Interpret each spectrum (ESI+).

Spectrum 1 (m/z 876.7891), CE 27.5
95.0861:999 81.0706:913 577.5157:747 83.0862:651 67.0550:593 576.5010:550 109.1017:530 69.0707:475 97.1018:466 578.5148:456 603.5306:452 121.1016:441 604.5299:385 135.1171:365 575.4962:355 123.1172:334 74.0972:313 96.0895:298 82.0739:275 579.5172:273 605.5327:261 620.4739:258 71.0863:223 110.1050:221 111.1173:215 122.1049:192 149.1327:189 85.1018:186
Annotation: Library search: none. Formula: undetermined. By mass alone: 111.1173 C8H15+, 109.1017 C8H13+, 97.1018 C7H13+, 95.0861 C7H11+, 85.1018 C6H13+, 83.0862 C6H11+, 81.0706 C6H9+, 74.0972 C4H12N+, 71.0863 C5H11+, 69.0707 C5H9+, 67.0550 C5H7+. The spectrum may be mixed. RT = 1160 s

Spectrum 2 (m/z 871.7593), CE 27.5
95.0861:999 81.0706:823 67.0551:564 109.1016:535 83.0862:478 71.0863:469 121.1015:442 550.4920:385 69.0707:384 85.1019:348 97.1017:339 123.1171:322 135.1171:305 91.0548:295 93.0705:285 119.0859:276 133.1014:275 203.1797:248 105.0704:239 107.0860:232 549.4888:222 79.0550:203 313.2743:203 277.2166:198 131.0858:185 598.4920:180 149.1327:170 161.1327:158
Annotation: Best ion formula, uncertain: C55H100NO6+. RT = 1167 s

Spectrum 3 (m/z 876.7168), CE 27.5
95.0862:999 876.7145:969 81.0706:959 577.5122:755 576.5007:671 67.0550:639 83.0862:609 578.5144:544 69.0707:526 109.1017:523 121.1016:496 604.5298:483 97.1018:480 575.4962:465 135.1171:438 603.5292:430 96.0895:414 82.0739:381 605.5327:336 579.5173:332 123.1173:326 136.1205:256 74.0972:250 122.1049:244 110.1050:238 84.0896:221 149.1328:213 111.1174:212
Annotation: Best ion formula, uncertain: C55H96NaO6+. The spectrum may be mixed. RT = 1161 s

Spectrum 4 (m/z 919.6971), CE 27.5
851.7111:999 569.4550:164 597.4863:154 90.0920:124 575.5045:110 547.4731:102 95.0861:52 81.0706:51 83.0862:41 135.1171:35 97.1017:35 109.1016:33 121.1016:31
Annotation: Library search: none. Formula: undetermined. By mass alone: 95.0861 C7H11+, 90.0920 C4H12NO+, 81.0706 C6H9+. RT = 1160 s

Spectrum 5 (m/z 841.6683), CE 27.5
261.2218:999[C18H29O+] 95.0862:654[C7H11+] 81.0706:510[C6H9+] 109.1016:440[C8H13+] 67.0551:410[C5H7+] 135.1171:385 83.0863:379[C6H11+] 71.0863:333[C5H11+] 599.5046:317[C39H67O4+] 121.1016:308 69.0707:300[C5H9+] 85.1019:263[C6H13+] 97.1017:239[C7H13+] 563.5047:230[C36H67O4+] 123.1173:229 149.1328:222 96.9636:215 299.2585:190[C18H35O3+] 317.2477:169 107.0860:157[C8H11+] 93.0705:155[C7H9+] 243.2112:154[C18H27+] 543.4772:151 133.1014:149[C10H13+] 111.1173:149[C8H15+] 147.1172:148[C11H15+] 585.4880:143 137.1327:135
Annotation: Best ion formula, uncertain: C51H94KO6+. RT = 1161 s

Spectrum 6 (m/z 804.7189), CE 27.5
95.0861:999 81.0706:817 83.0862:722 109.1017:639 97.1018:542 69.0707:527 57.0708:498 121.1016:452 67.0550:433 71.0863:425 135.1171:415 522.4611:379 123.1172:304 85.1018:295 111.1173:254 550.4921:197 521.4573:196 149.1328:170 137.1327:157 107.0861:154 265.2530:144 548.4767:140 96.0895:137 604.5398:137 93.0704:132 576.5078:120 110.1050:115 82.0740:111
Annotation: Best ion formula, uncertain: C51H95O6+. RT = 1167 s

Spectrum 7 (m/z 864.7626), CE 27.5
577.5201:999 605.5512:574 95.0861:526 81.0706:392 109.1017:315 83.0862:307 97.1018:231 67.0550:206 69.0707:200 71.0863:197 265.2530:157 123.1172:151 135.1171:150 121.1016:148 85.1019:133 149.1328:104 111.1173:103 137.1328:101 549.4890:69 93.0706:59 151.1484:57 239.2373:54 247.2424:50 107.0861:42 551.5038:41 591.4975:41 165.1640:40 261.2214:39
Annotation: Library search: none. Formula: undetermined. By mass alone: 151.1484 C11H19+, 111.1173 C8H15+, 109.1017 C8H13+, 97.1018 C7H13+, 95.0861 C7H11+, 93.0706 C7H9+, 85.1019 C6H13+, 83.0862 C6H11+, 81.0706 C6H9+, 71.0863 C5H11+, 69.0707 C5H9+, 67.0550 C5H7+. RT = 1170 s

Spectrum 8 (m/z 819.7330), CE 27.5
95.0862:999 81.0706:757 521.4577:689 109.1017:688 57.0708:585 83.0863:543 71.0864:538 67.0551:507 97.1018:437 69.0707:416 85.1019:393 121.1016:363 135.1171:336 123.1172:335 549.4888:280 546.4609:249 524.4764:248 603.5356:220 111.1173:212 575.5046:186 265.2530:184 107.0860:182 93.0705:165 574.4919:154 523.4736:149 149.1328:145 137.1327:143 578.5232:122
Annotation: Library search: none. Formula: undetermined. By mass alone: 111.1173 C8H15+, 109.1017 C8H13+, 107.0860 C8H11+, 97.1018 C7H13+, 95.0862 C7H11+, 93.0705 C7H9+, 85.1019 C6H13+, 83.0863 C6H11+, 81.0706 C6H9+, 71.0864 C5H11+, 69.0707 C5H9+, 67.0551 C5H7+. RT = 1164 s

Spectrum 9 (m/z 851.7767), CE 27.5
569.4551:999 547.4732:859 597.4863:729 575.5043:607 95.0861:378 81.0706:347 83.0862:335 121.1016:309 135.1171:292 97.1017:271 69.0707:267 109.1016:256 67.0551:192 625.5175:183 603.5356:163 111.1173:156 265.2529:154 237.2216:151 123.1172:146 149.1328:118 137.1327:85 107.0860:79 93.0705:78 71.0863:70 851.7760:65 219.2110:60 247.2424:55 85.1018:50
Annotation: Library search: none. Formula: undetermined. By mass alone: 111.1173 C8H15+, 109.1016 C8H13+, 107.0860 C8H11+, 97.1017 C7H13+, 95.0861 C7H11+, 93.0705 C7H9+, 85.1018 C6H13+, 83.0862 C6H11+, 81.0706 C6H9+, 71.0863 C5H11+, 69.0707 C5H9+, 67.0551 C5H7+. The spectrum may be mixed. RT = 1162 s

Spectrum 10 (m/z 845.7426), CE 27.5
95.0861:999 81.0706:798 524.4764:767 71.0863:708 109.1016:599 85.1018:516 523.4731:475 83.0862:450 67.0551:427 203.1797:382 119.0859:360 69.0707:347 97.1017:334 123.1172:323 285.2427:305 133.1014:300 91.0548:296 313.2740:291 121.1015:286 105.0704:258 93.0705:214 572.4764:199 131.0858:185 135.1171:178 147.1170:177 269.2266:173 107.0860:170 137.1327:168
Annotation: Best ion formula, uncertain: C53H98NO6+. RT = 1166 s

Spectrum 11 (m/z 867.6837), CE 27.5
95.0861:999[C7H11+] 81.0706:811[C6H9+] 799.6782:570 109.1017:569[C8H13+] 83.0863:513[C6H11+] 135.1171:487 67.0551:460[C5H7+] 97.1018:458[C7H13+] 69.0707:438[C5H9+] 121.1017:437 261.2216:417[C18H29O+] 71.0863:393[C5H11+] 552.5087:307 123.1172:295 594.5186:235[C39H71KO+•] 576.5078:219[C39H69K+•] 85.1018:216[C6H13+] 137.1328:215 96.9650:212 111.1175:208[C8H15+] 149.1328:202 163.1482:200[C12H19+] 599.5034:193 551.5073:187[C35H67O4+] 93.0705:184[C7H9+] 133.1015:175[C10H13+] 107.0860:164[C8H11+] 339.2899:154[C21H39O3+]
Annotation: Best ion formula, uncertain: C53H96KO6+. RT = 1157 s

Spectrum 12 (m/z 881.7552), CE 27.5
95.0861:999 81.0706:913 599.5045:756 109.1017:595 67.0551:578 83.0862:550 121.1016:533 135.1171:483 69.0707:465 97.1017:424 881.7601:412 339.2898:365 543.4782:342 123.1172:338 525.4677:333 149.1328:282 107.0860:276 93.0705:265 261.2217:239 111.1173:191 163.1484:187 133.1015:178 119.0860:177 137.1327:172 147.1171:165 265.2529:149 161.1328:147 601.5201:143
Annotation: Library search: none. Formula: undetermined. By mass alone: 163.1484 C12H19+, 161.1328 C12H17+, 147.1171 C11H15+, 133.1015 C10H13+, 119.0860 C9H11+, 111.1173 C8H15+, 109.1017 C8H13+, 107.0860 C8H11+, 97.1017 C7H13+, 95.0861 C7H11+, 93.0705 C7H9+, 83.0862 C6H11+, 81.0706 C6H9+, 69.0707 C5H9+, 67.0551 C5H7+. RT = 1171 s

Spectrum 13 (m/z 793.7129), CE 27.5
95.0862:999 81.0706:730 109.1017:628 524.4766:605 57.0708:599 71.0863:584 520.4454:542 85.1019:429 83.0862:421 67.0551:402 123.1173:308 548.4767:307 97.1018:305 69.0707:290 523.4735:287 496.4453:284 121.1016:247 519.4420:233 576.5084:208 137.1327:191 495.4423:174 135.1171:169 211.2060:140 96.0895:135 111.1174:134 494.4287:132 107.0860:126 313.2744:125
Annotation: Best ion formula, uncertain: C49H94NO6+. RT = 1157 s

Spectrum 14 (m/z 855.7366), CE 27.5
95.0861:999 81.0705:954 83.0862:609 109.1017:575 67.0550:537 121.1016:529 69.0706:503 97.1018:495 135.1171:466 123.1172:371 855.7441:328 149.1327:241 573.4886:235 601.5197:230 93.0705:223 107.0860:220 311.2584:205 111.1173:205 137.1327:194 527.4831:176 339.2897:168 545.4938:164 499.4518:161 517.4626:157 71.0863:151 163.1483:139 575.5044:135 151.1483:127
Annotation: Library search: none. Formula: undetermined. By mass alone: 151.1483 C11H19+, 111.1173 C8H15+, 109.1017 C8H13+, 107.0860 C8H11+, 97.1018 C7H13+, 95.0861 C7H11+, 93.0705 C7H9+, 83.0862 C6H11+, 81.0705 C6H9+, 71.0863 C5H11+, 69.0706 C5H9+, 67.0550 C5H7+. RT = 1165 s

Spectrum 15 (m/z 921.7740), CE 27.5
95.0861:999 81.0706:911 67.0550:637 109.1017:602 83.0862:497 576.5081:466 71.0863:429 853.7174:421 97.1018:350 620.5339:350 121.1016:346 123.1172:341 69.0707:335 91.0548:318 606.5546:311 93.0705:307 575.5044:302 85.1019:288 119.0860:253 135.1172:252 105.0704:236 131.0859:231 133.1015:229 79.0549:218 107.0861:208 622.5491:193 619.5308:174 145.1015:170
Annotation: Ion formula C59H102NO6+; adduct and structure open. Likely class: Glycerolipids. What was isolated is the M+1 isotope of that ion. RT = 1159 s

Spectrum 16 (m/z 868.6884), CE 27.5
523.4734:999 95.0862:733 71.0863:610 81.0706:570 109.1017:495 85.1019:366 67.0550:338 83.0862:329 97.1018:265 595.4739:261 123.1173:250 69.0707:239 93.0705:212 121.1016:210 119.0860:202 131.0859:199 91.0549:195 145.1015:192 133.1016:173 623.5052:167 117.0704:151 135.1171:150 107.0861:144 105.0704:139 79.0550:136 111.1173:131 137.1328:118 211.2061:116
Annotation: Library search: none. Formula: undetermined. By mass alone: 145.1015 C11H13+, 133.1016 C10H13+, 131.0859 C10H11+, 119.0860 C9H11+, 117.0704 C9H9+, 111.1173 C8H15+, 109.1017 C8H13+, 107.0861 C8H11+, 105.0704 C8H9+, 97.1018 C7H13+, 95.0862 C7H11+, 93.0705 C7H9+, 91.0549 C7H7+, 85.1019 C6H13+, 83.0862 C6H11+, 81.0706 C6H9+, 79.0550 C6H7+, 71.0863 C5H11+, 69.0707 C5H9+, 67.0550 C5H7+. Possible markers: 91.0549 (benzyl or tropylium). The spectrum may be mixed. RT = 1157 s

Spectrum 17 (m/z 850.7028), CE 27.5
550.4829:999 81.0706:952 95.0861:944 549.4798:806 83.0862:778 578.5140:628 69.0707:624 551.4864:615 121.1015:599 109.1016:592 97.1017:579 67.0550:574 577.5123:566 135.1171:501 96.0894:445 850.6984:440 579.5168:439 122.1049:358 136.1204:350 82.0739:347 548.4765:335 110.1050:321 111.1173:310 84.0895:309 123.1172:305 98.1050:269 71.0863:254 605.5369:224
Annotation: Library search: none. Formula: undetermined. By mass alone: 111.1173 C8H15+, 109.1016 C8H13+, 97.1017 C7H13+, 95.0861 C7H11+, 83.0862 C6H11+, 81.0706 C6H9+, 71.0863 C5H11+, 69.0707 C5H9+, 67.0550 C5H7+. The spectrum may be mixed. RT = 1165 s

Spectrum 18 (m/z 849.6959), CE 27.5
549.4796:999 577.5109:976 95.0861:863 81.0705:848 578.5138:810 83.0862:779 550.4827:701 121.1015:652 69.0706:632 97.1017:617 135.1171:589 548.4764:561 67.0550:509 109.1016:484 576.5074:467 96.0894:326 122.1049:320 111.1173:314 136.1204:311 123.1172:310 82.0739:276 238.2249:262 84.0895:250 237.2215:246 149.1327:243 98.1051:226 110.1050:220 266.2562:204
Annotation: Best ion formula, uncertain: C53H94NaO6+. A better scan would help confirm this. The spectrum may be mixed. RT = 1159 s

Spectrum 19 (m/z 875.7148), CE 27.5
81.0706:999[C6H9+] 95.0861:958[C7H11+] 576.5021:684 67.0550:665[C5H7+] 577.5110:649 575.4960:634 83.0862:564[C6H11+] 109.1016:519[C8H13+] 69.0707:504[C5H9+] 121.1015:488 603.5264:484 97.1017:466[C7H13+] 578.5139:464 604.5296:460 135.1171:410 875.7104:367[C55H96NaO6+ precursor] 123.1171:350 96.0894:339 574.4919:323 82.0739:305 602.5233:264 122.1048:245 136.1203:231 93.0705:217[C7H9+] 110.1049:211 149.1327:206 111.1172:204[C8H15+] 107.0860:190[C8H11+]
Annotation: Best ion formula, uncertain: C55H96NaO6+. The spectrum may be mixed. RT = 1161 s

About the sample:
Species: Homo sapiens
Acquired on: Thermo Q Exactive Orbitrap
Material: adipose tissue
Clinical group: healthy
Extract: hexane phase (neutral lipids)
Sample: extraction phase: HEX; sample source: Abdominal WAT; chromatography: Reversed phase; Thermo Accucore C18 (150 x 2.1mm,2.6um)
Dataset: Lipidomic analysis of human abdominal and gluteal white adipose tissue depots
